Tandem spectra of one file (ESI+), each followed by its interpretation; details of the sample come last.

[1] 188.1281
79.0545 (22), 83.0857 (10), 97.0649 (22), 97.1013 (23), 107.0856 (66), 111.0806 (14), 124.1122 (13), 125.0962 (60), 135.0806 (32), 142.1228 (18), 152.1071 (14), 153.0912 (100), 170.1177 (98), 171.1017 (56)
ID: Tentatively 9-amino-9-oxononanoic acid, NC(=O)CCCCCCCC(=O)O (C9H17NO3, [M+H]+). It comes off at 4.0 min.
Chance of each structure for C9H17NO3 [M+H]+: 9-amino-9-oxononanoic acid, NC(=O)CCCCCCCC(=O)O (52%); 8-amino-7-oxononanoic acid, CC(N)C(=O)CCCCCC(=O)O (7%); 8-amino-2-methyl-8-oxooctanoic acid, CC(CCCCCC(N)=O)C(=O)O (5%); none of these (36%)
Peak assignments: 171.1017 C9H15O3+ loss of NH3; 170.1177 C9H16NO2+ loss of H2O; 153.0912 C9H13O2+ loss of H2O + NH3; 152.1071 C9H14NO+ loss of 2 H2O; 142.1228 C8H16NO+ loss of CH2O2; 135.0806 C9H11O+ loss of 2 H2O + NH3; 125.0962 C8H13O+ loss of CH5NO2; 124.1122 C8H14N+ loss of CH2O2 + H2O; 111.0806 C7H11O+ loss of C2H7NO2; 107.0856 C8H11+ loss of CH7NO3; 97.1013 C7H13+ loss of C2H5NO3; 97.0649 C6H9O+ loss of C3H9NO2; 83.0857 C6H11+ loss of C3H7NO3; 79.0545 C6H7+ loss of C3H11NO3

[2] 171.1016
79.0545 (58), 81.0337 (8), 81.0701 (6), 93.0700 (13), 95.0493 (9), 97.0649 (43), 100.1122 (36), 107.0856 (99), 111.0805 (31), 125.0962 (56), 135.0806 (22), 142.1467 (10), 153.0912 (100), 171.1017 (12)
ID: C9H15O3+; most likely C9H14O3 as [M+H]+. No structure assigned. It comes off at 4.1 min.
Peak assignments: 171.1017 C9H15O3+ precursor; 153.0912 C9H13O2+ loss of H2O; 135.0806 C9H11O+ loss of 2 H2O; 125.0962 C8H13O+ loss of CH2O2; 111.0805 C7H11O+ loss of C2H4O2; 107.0856 C8H11+ loss of CH2O2 + H2O; 97.0649 C6H9O+ loss of C3H6O2; 95.0493 C6H7O+ loss of C3H8O2; 93.0700 C7H9+ loss of C2H6O3; 81.0701 C6H9+ loss of C3H6O3; 81.0337 C5H5O+ loss of C4H10O2; 79.0545 C6H7+ loss of C3H8O3

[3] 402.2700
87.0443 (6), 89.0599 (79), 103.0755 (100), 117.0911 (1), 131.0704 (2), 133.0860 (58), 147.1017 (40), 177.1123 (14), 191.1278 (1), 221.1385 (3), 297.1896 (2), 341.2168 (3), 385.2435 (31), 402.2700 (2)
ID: [M+NH4]+ of C17H36O9, probably COCCOCCOCCOCCOCCOCCOCCOCCO. Likely class: Organooxygen compounds. It comes off at 4.1 min.
Chance of each structure for C17H36O9 [M+NH4]+: COCCOCCOCCOCCOCCOCCOCCOCCO (77%); none of these (23%)
Peak assignments: 402.2700 C17H40NO9+ precursor; 385.2435 C17H37O9+ loss of NH3; 177.1123 C8H17O4+; 147.1017 C7H15O3+ from *CCOCCOCCOC; 103.0755 C5H11O2+ from *CCOCCOC; 89.0599 C4H9O2+; 87.0443 C4H7O2+

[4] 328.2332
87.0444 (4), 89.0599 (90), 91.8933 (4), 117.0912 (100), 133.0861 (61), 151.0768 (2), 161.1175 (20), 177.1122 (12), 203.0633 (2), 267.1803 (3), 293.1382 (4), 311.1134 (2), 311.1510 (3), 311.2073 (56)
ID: [M+NH4]+ of C14H30O7, probably CCOCCOCCOCCOCCOCCOCCO. It comes off at 4.2 min.
Chance of each structure for C14H30O7 [M+NH4]+: CCOCCOCCOCCOCCOCCOCCO (73%); none of these (27%)
Peak assignments: 311.2073 C14H31O7+ loss of NH3; 177.1122 C8H17O4+ loss of C6H17NO3; 161.1175 C8H17O3+ from *CCOCCOCCOCC; 117.0912 C6H13O2+ from *CCOCCOCC; 89.0599 C4H9O2+; 87.0444 C4H7O2+

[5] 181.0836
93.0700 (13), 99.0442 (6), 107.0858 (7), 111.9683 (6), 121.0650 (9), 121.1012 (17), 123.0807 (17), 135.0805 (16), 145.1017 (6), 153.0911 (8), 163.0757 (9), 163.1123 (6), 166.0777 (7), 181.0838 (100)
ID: Ion formula probably C8H14NaO3+. It comes off at 4.2 min.
Peak assignments: 181.0838 C8H14NaO3+ precursor; 123.0807 C8H11O+ loss of H3NaO2; 121.0650 C8H9O+ loss of H5NaO2; 107.0858 C8H11+ loss of H3NaO3; 99.0442 C5H7O2+ loss of C3H7NaO; 93.0700 C7H9+ loss of CH5NaO3

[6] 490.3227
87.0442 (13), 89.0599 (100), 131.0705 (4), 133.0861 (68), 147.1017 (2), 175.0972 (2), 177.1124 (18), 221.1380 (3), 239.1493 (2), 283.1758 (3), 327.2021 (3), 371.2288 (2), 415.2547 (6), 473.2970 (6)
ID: [M+NH4]+ of C21H44O11, probably COCCOCCOCCOCCOCCOCCOCCOCCOCCOCCO. It comes off at 4.2 min.
Chance of each structure for C21H44O11 [M+NH4]+: COCCOCCOCCOCCOCCOCCOCCOCCOCCOCCO (72%); none of these (28%)
Peak assignments: 473.2970 C21H45O11+ loss of NH3; 415.2547 C18H39O10+ from *OCCOCCOCCOCCOCCOCCOCCOCCOCCO; 177.1124 C8H17O4+; 131.0705 C6H11O3+; 89.0599 C4H9O2+; 87.0442 C4H7O2+

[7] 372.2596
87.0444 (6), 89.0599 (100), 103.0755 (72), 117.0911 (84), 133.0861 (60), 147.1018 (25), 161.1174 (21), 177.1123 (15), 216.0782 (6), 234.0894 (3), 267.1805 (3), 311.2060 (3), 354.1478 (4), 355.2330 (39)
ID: C16H38NO8+; most likely C16H34O8 as [M+NH4]+. No structure assigned. Likely class: Organooxygen compounds. A better scan would help confirm this. It comes off at 4.3 min.
Peak assignments: 355.2330 C16H35O8+ loss of NH3; 177.1123 C8H17O4+ loss of C8H21NO4; 161.1174 C8H17O3+; 147.1018 C7H15O3+; 117.0911 C6H13O2+; 103.0755 C5H11O2+; 89.0599 C4H9O2+; 87.0444 C4H7O2+

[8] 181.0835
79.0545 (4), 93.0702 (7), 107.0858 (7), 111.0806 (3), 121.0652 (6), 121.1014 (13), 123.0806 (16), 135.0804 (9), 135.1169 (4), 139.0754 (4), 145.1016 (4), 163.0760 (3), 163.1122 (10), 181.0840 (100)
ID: Ion formula probably C8H14NaO3+. It comes off at 4.3 min.
Peak assignments: 181.0840 C8H14NaO3+ precursor; 139.0754 C8H11O2+ loss of H3NaO; 123.0806 C8H11O+ loss of H3NaO2; 121.0652 C8H9O+ loss of H5NaO2; 111.0806 C7H11O+ loss of CH3NaO2; 107.0858 C8H11+ loss of H3NaO3; 93.0702 C7H9+ loss of CH5NaO3; 79.0545 C6H7+ loss of C2H7NaO3

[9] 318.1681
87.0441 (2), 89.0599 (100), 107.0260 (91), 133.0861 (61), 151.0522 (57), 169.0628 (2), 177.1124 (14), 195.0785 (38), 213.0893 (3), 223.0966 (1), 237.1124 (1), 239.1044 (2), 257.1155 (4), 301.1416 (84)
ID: Tentatively OCCOCCOCCOCCOCCOCCCl (C12H25ClO6, [M+NH4]+). It comes off at 4.3 min.
Chance of each structure for C12H25ClO6 [M+NH4]+: OCCOCCOCCOCCOCCOCCCl (55%); none of these (45%)
Peak assignments: 301.1416 C12H26ClO6+ loss of NH3; 151.0522 C6H12ClO2+ loss of C6H17NO4; 107.0260 C4H8ClO+; 89.0599 C4H9O2+

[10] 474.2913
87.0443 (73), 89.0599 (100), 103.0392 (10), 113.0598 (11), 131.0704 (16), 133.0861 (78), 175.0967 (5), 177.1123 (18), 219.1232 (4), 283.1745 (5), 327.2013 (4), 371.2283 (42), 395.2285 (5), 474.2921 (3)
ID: C20H44NO11+; most likely C20H40O11 as [M+NH4]+. No structure assigned. It comes off at 4.4 min.
Chance of each structure for C20H40O11 [M+NH4]+: O=C(O)CCCOCCOCCOCCOCCOCCOCCOCCOCCO (in silico) (7%); COC(=O)CCOCCOCCOCCOCCOCCOCCOCCOCCO (6%); none of these (87%)
Peak assignments: 474.2921 C20H44NO11+ precursor; 395.2285 C18H35O9+ loss of C2H9NO2; 371.2283 C16H35O9+ loss of C4H9NO2; 283.1745 C12H27O7+ loss of C8H17NO4; 219.1232 C10H19O5+; 177.1123 C8H17O4+; 175.0967 C8H15O4+; 131.0704 C6H11O3+; 113.0598 C6H9O2+; 103.0392 C4H7O3+; 89.0599 C4H9O2+; 87.0443 C4H7O2+

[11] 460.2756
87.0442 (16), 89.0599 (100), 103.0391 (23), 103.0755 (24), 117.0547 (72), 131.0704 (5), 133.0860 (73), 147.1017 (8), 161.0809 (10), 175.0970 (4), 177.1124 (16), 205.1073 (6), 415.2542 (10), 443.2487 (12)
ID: [M+NH4]+ of C19H38O11, probably COC(=O)COCCOCCOCCOCCOCCOCCOCCOCCO. Likely class: Carboxylic acids and derivatives. It comes off at 4.4 min.
Chance of each structure for C19H38O11 [M+NH4]+: COC(=O)COCCOCCOCCOCCOCCOCCOCCOCCO (72%); O=C(O)CCOCCOCCOCCOCCOCCOCCOCCOCCO (5%); none of these (23%)
Peak assignments: 443.2487 C19H39O11+ loss of NH3; 415.2542 C18H39O10+ loss of CH3NO; 205.1073 C9H17O5+; 177.1124 C8H17O4+ from *CCOCCOCCOCCO; 175.0970 C8H15O4+; 161.0809 C7H13O4+; 147.1017 C7H15O3+; 131.0704 C6H11O3+; 117.0547 C5H9O3+; 103.0755 C5H11O2+; 103.0391 C4H7O3+; 89.0599 C4H9O2+ from *CCOCCO; 87.0442 C4H7O2+

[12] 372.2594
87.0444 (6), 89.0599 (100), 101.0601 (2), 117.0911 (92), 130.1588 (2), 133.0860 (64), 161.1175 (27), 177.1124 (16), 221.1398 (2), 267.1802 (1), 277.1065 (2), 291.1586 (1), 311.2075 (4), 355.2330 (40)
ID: [M+NH4]+ of C16H34O8, probably CCOCCOCCOCCOCCOCCOCCOCCO. Likely class: Organooxygen compounds. It comes off at 4.4 min.
Chance of each structure for C16H34O8 [M+NH4]+: CCOCCOCCOCCOCCOCCOCCOCCO (71%); none of these (29%)
Peak assignments: 355.2330 C16H35O8+ loss of NH3; 311.2075 C14H31O7+ loss of C2H7NO; 177.1124 C8H17O4+ loss of C8H21NO4; 161.1175 C8H17O3+ from *CCOCCOCCOCC; 117.0911 C6H13O2+ from *CCOCCOCC; 89.0599 C4H9O2+; 87.0444 C4H7O2+

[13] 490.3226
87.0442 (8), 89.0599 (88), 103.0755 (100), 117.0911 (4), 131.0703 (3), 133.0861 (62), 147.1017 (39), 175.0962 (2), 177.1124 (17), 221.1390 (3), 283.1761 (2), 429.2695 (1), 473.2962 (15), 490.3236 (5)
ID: [M+NH4]+ of C21H44O11, probably COCCOCCOCCOCCOCCOCCOCCOCCOCCOCCO. Likely class: Organooxygen compounds. It comes off at 4.4 min.
Chance of each structure for C21H44O11 [M+NH4]+: COCCOCCOCCOCCOCCOCCOCCOCCOCCOCCO (75%); none of these (25%)
Peak assignments: 490.3236 C21H48NO11+ precursor; 473.2962 C21H45O11+ loss of NH3; 177.1124 C8H17O4+; 147.1017 C7H15O3+ from *CCOCCOCCOC; 103.0755 C5H11O2+ from *CCOCCOC; 89.0599 C4H9O2+; 87.0442 C4H7O2+

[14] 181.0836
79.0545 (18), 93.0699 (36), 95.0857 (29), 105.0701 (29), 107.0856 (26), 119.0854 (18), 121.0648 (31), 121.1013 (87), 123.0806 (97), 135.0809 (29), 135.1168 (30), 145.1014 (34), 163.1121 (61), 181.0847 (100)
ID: Ion formula probably C8H14NaO3+. It comes off at 4.4 min.
Peak assignments: 181.0847 C8H14NaO3+ precursor; 123.0806 C8H11O+ loss of H3NaO2; 121.0648 C8H9O+ loss of H5NaO2; 107.0856 C8H11+ loss of H3NaO3; 105.0701 C8H9+ loss of H5NaO3; 95.0857 C7H11+ loss of CH3NaO3; 93.0699 C7H9+ loss of CH5NaO3; 79.0545 C6H7+ loss of C2H7NaO3

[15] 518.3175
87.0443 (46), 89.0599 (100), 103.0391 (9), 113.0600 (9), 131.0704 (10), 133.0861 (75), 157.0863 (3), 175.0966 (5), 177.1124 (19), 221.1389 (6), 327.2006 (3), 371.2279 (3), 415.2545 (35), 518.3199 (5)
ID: C22H48NO12+; most likely C22H44O12 as [M+NH4]+. No structure assigned. It comes off at 4.5 min.
Chance of each structure: COC(=O)CCOCCOCCOCCOCCOCCOCCOCCOCCOCCO as [M+NH4]+ (23%); NOCCOCCOCCOCCOCCOCCOCCOCCOCCOCCOCCO as [M+H]+ (22%); none of these (55%)
Peak assignments: 518.3199 C22H48NO12+ precursor; 415.2545 C18H39O10+ loss of C4H9NO2; 221.1389 C10H21O5+; 177.1124 C8H17O4+; 175.0966 C8H15O4+; 131.0704 C6H11O3+; 113.0600 C6H9O2+; 103.0391 C4H7O3+; 89.0599 C4H9O2+; 87.0443 C4H7O2+

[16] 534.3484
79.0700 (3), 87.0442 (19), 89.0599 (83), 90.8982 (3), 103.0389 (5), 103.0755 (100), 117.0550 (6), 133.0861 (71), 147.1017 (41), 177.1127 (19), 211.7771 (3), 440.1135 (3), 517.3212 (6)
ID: [M+NH4]+ of C23H48O12, probably COCCOCCOCCOCCOCCOCCOCCOCCOCCOCCOCCO. It comes off at 4.7 min.
Chance of each structure for C23H48O12 [M+NH4]+: COCCOCCOCCOCCOCCOCCOCCOCCOCCOCCOCCO (77%); none of these (23%)
Peak assignments: 517.3212 C23H49O12+ loss of NH3; 177.1127 C8H17O4+; 147.1017 C7H15O3+ from *CCOCCOCCOC; 117.0550 C5H9O3+; 103.0755 C5H11O2+ from *CCOCCOC; 103.0389 C4H7O3+; 89.0599 C4H9O2+; 87.0442 C4H7O2+

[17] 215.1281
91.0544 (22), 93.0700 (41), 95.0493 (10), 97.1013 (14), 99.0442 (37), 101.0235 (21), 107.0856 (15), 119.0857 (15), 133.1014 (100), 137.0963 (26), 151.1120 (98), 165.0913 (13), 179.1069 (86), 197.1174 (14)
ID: Tentatively the lipid FA 11:2;O2 (C11H18O4, [M+H]+). It comes off at 4.7 min.
Peak assignments: 197.1174 C11H17O3+ loss of H2O; 179.1069 C11H15O2+ loss of 2 H2O; 165.0913 C10H13O2+ loss of CH6O2; 151.1120 C10H15O+ loss of CH2O2 + H2O; 137.0963 C9H13O+ loss of C2H6O3; 119.0857 C9H11+ loss of C2H8O4; 107.0856 C8H11+ loss of C3H8O4; 101.0235 C4H5O3+ loss of C7H14O; 99.0442 C5H7O2+ loss of C6H12O2; 97.1013 C7H13+ loss of C4H6O4; 95.0493 C6H7O+ loss of C5H12O3; 93.0700 C7H9+ loss of C4H10O4; 91.0544 C7H7+ loss of C4H12O4

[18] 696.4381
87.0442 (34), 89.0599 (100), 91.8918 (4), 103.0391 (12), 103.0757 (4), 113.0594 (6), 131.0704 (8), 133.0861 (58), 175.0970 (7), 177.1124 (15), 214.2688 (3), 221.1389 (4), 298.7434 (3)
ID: [M+NH4]+ of C30H62O16, probably HO-PEG15-OH, OCCOCCOCCOCCOCCOCCOCCOCCOCCOCCOCCOCCOCCOCCOCCO. Likely class: Organooxygen compounds. It comes off at 4.7 min.
Chance of each structure for C30H62O16 [M+NH4]+: HO-PEG15-OH, OCCOCCOCCOCCOCCOCCOCCOCCOCCOCCOCCOCCOCCOCCOCCO (88%); none of these (12%)
Peak assignments: 177.1124 C8H17O4+ from *CCOCCOCCOCCO; 175.0970 C8H15O4+; 131.0704 C6H11O3+; 113.0594 C6H9O2+; 103.0757 C5H11O2+; 103.0391 C4H7O3+; 89.0599 C4H9O2+ from *CCOCCO; 87.0442 C4H7O2+

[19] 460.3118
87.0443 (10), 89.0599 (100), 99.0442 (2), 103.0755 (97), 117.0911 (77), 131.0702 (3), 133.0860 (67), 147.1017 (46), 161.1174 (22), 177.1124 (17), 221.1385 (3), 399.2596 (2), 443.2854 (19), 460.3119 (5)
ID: Tentatively COCCOCCOCCOCCOCCOCCOCCOCCOCCOC (C20H42O10, [M+NH4]+). Likely class: Organooxygen compounds. It comes off at 4.7 min.
Chance of each structure for C20H42O10 [M+NH4]+: COCCOCCOCCOCCOCCOCCOCCOCCOCCOC (68%); none of these (32%)
Peak assignments: 460.3119 C20H46NO10+ precursor; 443.2854 C20H43O10+ loss of NH3; 177.1124 C8H17O4+; 161.1174 C8H17O3+; 147.1017 C7H15O3+; 117.0911 C6H13O2+; 103.0755 C5H11O2+; 89.0599 C4H9O2+; 87.0443 C4H7O2+

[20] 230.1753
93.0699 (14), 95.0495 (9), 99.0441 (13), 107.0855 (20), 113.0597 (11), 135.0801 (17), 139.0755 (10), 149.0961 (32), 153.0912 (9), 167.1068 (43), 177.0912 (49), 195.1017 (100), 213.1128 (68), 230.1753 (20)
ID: C12H24NO3+; most likely C12H20O3 as [M+NH4]+. No structure assigned. Much of the strong signal is not assigned to this ion. It comes off at 4.8 min.

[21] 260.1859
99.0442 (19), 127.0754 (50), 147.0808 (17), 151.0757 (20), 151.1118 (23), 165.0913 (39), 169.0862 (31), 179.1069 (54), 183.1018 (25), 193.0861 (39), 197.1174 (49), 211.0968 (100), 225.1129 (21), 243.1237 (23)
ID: C13H26NO4+; most likely C13H22O4 as [M+NH4]+. No structure assigned. It comes off at 5.0 min.
Peak assignments: 197.1174 C11H17O3+ loss of C2H9NO; 183.1018 C10H15O3+ loss of C3H11NO; 179.1069 C11H15O2+ loss of C2H11NO2; 165.0913 C10H13O2+ loss of C3H13NO2; 151.1118 C10H15O+ loss of C3H11NO3; 147.0808 C10H11O+ loss of C3H15NO3; 127.0754 C7H11O2+ loss of C6H15NO2; 99.0442 C5H7O2+ loss of C8H19NO2

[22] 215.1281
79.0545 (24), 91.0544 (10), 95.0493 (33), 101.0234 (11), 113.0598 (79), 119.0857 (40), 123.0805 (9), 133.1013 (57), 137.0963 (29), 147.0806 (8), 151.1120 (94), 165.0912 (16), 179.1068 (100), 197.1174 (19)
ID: Tentatively the lipid FA 11:2;O2 (C11H18O4, [M+H]+). It comes off at 5.0 min.
Peak assignments: 197.1174 C11H17O3+ loss of H2O; 179.1068 C11H15O2+ loss of 2 H2O; 165.0912 C10H13O2+ loss of CH6O2; 151.1120 C10H15O+ loss of CH2O2 + H2O; 147.0806 C10H11O+ loss of CH8O3; 137.0963 C9H13O+ loss of C2H6O3; 123.0805 C8H11O+ loss of C3H8O3; 119.0857 C9H11+ loss of C2H8O4; 113.0598 C6H9O2+ loss of C5H10O2; 101.0234 C4H5O3+ loss of C7H14O; 95.0493 C6H7O+ loss of C5H12O3; 91.0544 C7H7+ loss of C4H12O4; 79.0545 C6H7+ loss of C5H12O4

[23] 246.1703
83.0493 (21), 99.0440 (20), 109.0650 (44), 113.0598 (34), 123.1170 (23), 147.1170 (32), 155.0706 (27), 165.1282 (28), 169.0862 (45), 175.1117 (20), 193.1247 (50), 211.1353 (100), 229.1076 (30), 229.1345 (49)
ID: C12H24NO4+; most likely C12H20O4 as [M+NH4]+. No structure assigned. It comes off at 5.0 min.
Chance of each structure for C12H20O4 [M+NH4]+: 3-(5,6-dihydroxyheptyl)-4-methyl-2H-furan-5-one, CC1=C(CCCCC(O)C(C)O)COC1=O (20%); none of these (80%)
Peak assignments: 175.1117 C12H15O+ loss of H9NO3; 169.0862 C9H13O3+ loss of C3H11NO; 165.1282 C11H17O+ loss of CH7NO3; 147.1170 C11H15+ loss of CH9NO4; 123.1170 C9H15+ loss of C3H9NO4; 113.0598 C6H9O2+ loss of C6H15NO2; 109.0650 C7H9O+ loss of C5H15NO3; 99.0440 C5H7O2+ loss of C7H17NO2; 83.0493 C5H7O+ loss of C7H17NO3

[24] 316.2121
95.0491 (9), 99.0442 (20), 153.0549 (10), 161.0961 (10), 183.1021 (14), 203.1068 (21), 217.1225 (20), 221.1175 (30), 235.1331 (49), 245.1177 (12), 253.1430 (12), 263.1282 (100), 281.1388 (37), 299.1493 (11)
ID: Ion formula probably C16H30NO5+. A better scan would help confirm this. It comes off at 5.0 min.
Chance of each structure for C16H26O5 [M+NH4]+: Artemether, COC1OC2OC3(C)CCC4C(C)CCC(C1C)C24OO3 (17%); none of these (83%)
Peak assignments: 253.1430 C14H21O4+ loss of C2H9NO; 235.1331 C14H19O3+ loss of C2H11NO2; 221.1175 C13H17O3+ loss of C3H13NO2; 217.1225 C14H17O2+ loss of C2H13NO3; 203.1068 C13H15O2+ loss of C3H15NO3; 183.1021 C10H15O3+ loss of C6H15NO2; 161.0961 C11H13O+ loss of C5H17NO4; 153.0549 C8H9O3+ loss of C8H21NO2; 99.0442 C5H7O2+; 95.0491 C6H7O+

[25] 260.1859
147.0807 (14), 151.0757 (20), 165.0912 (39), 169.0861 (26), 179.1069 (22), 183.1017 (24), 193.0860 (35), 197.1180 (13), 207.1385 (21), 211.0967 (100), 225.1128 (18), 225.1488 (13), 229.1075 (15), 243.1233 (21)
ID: C13H26NO4+; most likely C13H22O4 as [M+NH4]+. No structure assigned. Much of the strong signal is not assigned to this ion. It comes off at 5.1 min.

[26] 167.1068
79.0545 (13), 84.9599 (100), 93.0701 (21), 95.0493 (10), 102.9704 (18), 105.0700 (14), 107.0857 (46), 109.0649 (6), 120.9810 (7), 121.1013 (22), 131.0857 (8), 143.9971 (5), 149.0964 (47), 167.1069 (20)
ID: Composition C10H15O2+; not identified further. Possibly formed in the source. It comes off at 5.1 min.
Peak assignments: 167.1069 C10H15O2+ precursor; 149.0964 C10H13O+ loss of H2O; 131.0857 C10H11+ loss of 2 H2O; 109.0649 C7H9O+ loss of C3H6O; 107.0857 C8H11+ loss of C2H4O2; 105.0700 C8H9+ loss of C2H6O2; 95.0493 C6H7O+ loss of C4H8O; 93.0701 C7H9+ loss of C3H6O2; 79.0545 C6H7+ loss of C4H8O2

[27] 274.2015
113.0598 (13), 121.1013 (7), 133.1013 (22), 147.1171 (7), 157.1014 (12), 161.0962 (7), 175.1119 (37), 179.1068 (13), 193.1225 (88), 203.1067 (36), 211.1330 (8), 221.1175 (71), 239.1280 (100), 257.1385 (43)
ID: Composition C14H28NO4+; not identified further. A better scan would help confirm this. Much of the strong signal is not assigned to this ion. It comes off at 5.1 min.

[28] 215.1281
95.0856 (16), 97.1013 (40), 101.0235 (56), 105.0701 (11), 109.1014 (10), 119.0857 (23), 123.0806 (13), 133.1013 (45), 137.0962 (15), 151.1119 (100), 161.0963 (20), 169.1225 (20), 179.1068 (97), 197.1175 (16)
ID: Tentatively the lipid FA 11:2;O2 (C11H18O4, [M+H]+). It comes off at 5.1 min.
Peak assignments: 197.1175 C11H17O3+ loss of H2O; 179.1068 C11H15O2+ loss of 2 H2O; 169.1225 C10H17O2+ loss of CH2O2; 161.0963 C11H13O+ loss of 3 H2O; 151.1119 C10H15O+ loss of CH2O2 + H2O; 137.0962 C9H13O+ loss of C2H6O3; 123.0806 C8H11O+ loss of C3H8O3; 119.0857 C9H11+ loss of C2H8O4; 109.1014 C8H13+ loss of C3H6O4; 105.0701 C8H9+ loss of C3H10O4; 101.0235 C4H5O3+ loss of C7H14O; 97.1013 C7H13+ loss of C4H6O4; 95.0856 C7H11+ loss of C4H8O4

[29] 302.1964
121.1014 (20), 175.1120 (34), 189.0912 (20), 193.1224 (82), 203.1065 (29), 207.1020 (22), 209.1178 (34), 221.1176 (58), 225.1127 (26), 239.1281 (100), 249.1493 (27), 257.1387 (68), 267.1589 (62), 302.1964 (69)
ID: C15H28NO5+; most likely C15H24O5 as [M+NH4]+. No structure assigned. It comes off at 5.1 min.
Peak assignments: 302.1964 C15H28NO5+ precursor; 267.1589 C15H23O4+ loss of H2O + NH3; 257.1387 C13H21O5+ loss of C2H7N; 249.1493 C15H21O3+ loss of 2 H2O + NH3; 239.1281 C13H19O4+ loss of C2H9NO; 225.1127 C12H17O4+ loss of C3H11NO; 221.1176 C13H17O3+ loss of C2H11NO2; 209.1178 C12H17O3+ loss of C3H11NO2; 207.1020 C12H15O3+ loss of C3H13NO2; 203.1065 C13H15O2+ loss of C2H13NO3; 193.1224 C12H17O2+ loss of C3H11NO3; 189.0912 C12H13O2+ loss of C3H15NO3; 175.1120 C12H15O+ loss of C3H13NO4

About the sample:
Source given for the study: Ocean Environmental Samples
Mass spectrometer: Q Exactive
Run details: method: Q Exactive LC-MS
Data set: 220420 PlumesBlooms EnvMetabOrbi
Accession: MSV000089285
